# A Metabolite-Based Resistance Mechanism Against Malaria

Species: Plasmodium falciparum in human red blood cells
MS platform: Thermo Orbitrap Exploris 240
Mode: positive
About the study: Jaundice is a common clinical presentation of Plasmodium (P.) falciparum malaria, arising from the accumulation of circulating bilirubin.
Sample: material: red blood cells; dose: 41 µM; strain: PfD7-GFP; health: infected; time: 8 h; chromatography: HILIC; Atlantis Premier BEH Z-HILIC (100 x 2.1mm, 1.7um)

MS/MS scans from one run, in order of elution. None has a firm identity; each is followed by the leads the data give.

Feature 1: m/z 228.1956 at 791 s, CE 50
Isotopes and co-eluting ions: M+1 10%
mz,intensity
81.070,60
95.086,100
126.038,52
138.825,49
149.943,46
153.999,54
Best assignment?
Composition C13H26NO2+; not identified further.

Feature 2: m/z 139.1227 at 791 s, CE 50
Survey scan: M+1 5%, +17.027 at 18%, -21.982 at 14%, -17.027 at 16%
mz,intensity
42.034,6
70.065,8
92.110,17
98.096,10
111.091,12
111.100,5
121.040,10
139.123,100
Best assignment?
Composition C8H15N2+; not identified further.
Peaks: 139.123: precursor; 111.091: C6H11N2+ (C2H4 lost); 98.096: C6H12N+ (C2H3N lost); 70.065: C4H8N+ (C4H7N lost); 42.034: C2H4N+ (C6H11N lost)

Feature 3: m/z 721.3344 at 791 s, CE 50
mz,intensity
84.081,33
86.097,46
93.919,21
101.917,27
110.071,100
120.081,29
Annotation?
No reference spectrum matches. Formula: undetermined. By mass alone: 120.081 C8H10N+, 110.071 C5H8N3+, 86.097 C5H12N+, 84.081 C5H10N+. Possible markers: 120.081 (phenylalanine immonium), 110.071 (histidine immonium), 86.097 (leucine or isoleucine immonium). The spectrum may be mixed.

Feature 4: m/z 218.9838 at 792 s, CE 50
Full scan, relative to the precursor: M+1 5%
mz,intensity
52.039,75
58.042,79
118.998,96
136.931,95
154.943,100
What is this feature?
Likely inorganic or metal-containing ion. A better scan would help confirm this.

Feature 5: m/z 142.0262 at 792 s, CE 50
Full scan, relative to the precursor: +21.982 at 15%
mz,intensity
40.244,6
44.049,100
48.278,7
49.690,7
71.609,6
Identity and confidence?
[M+H]+ of C2H8NO4P; best candidate, uncertain: Ethanolamine phosphate, NCCOP(=O)(O)O. A better scan would help confirm this.
Peaks: 44.049: C2H6N+ (H3PO4 lost)
Ranked candidates for C2H8NO4P [M+H]+: Ethanolamine phosphate, NCCOP(=O)(O)O, p=0.56; none of these, p=0.44

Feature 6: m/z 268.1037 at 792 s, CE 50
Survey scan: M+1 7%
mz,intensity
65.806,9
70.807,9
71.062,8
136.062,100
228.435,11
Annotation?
Composition C10H14N5O4+; not identified further. A better scan would help confirm this.
Peaks: 136.062: C5H6N5+
Ranked candidates for C10H13N5O4 [M+H]+: 2-(hydroxymethyl)-5-(2-imino-1H-purin-9-yl)oxolane-3,4-diol, N=c1nc2c(c[nH]1)ncn2C1OC(CO)C(O)C1O, p=0.13; Adenosine, Nc1ncnc2c1ncn2C1OC(CO)C(O)C1O, p=0.04; 2-(6-aminopurin-9-yl)oxane-3,4,5-triol, Nc1ncnc2c1ncn2C1OCC(O)C(O)C1O, p=0.04; none of these, p=0.79

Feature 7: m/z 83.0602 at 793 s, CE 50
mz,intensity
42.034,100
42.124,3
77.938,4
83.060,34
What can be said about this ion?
Composition C4H7N2+; not identified further. A better scan would help confirm this.
Peaks: 83.060: precursor; 42.034: C2H4N+ (C2H3N lost)

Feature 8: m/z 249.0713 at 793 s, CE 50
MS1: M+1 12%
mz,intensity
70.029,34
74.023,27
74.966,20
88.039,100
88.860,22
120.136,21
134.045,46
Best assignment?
Tentatively Aspartyl-Aspartate, NC(CC(=O)O)C(=O)NC(CC(=O)O)C(=O)O or a related isomer (C8H12N2O7, [M+H]+). Likely class: Carboxylic acids and derivatives.
Peaks: 134.045: C4H8NO4+; 88.039: C3H6NO2+; 74.023: C2H4NO2+; 70.029: C3H4NO+
Ranked candidates for C8H12N2O7 [M+H]+: Aspartyl-Aspartate, NC(CC(=O)O)C(=O)NC(CC(=O)O)C(=O)O, p=0.54; 2-((S)-3-Amino-3-carboxypropanamido)succinic acid, NC(CC(=O)NC(CC(=O)O)C(=O)O)C(=O)O, p=0.04; NC(CC(=O)OC(=O)C(N)CC(=O)O)C(=O)O, p=0.03; none of these, p=0.39

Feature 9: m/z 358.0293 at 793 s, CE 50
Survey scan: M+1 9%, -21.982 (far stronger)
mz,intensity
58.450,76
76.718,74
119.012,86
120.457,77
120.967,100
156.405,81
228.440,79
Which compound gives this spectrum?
Best ion formula, uncertain: C11H14NNaO9P+. Another ion of the same compound would help confirm this. Much of the strong signal is not assigned to this ion.

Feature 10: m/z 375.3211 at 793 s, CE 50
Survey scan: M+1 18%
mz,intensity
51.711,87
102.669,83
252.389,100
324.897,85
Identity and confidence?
Best ion formula, uncertain: C20H43N2O4+. A better scan would help confirm this. Much of the strong signal is not assigned to this ion.

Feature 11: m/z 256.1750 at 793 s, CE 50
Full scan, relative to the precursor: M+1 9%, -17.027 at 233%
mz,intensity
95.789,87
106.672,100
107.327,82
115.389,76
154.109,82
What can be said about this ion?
Composition C10H26NO6+; not identified further. Another ion of the same compound would help confirm this. Much of the strong signal is not assigned to this ion.

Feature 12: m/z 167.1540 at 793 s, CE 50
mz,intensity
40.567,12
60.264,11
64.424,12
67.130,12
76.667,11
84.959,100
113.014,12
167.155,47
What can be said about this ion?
Likely inorganic or metal-containing ion. A better scan would help confirm this. The spectrum may be mixed.

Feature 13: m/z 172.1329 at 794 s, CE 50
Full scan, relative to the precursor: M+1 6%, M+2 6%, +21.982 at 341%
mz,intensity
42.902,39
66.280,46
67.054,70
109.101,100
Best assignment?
Composition C9H18NO2+; not identified further.
Peaks: 109.101: C8H13+ (CH5NO2 lost); 67.054: C5H7+

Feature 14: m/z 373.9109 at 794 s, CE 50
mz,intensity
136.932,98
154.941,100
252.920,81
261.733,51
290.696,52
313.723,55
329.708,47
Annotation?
Likely inorganic or metal-containing ion.

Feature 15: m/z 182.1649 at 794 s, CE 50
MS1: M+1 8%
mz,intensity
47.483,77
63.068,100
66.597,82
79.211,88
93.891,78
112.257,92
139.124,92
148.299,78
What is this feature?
Composition C10H20N3+; not identified further. A better scan would help confirm this. Much of the strong signal is not assigned to this ion.

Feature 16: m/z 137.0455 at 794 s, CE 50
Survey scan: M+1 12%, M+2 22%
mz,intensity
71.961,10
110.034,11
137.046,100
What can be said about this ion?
Likely formula C5H4N4O ([M+H]+, ion C5H5N4O+). A better scan would help confirm this.
Peaks: 137.046: precursor; 110.034: C4H4N3O+ (HCN lost)
Ranked candidates for C5H4N4O [M+H]+: Allopurinol, Oc1ncnc2n[nH]cc12, p=0.33; 3a,6-dihydropyrazolo[4,3-d]pyrimidin-7-one, O=C1NC=NC2C=NN=C12, p=0.08; 1,7a-dihydroimidazo[4,5-b]pyrazin-2-one, O=C1N=C2N=CC=NC2N1, p=0.07; none of these, p=0.52
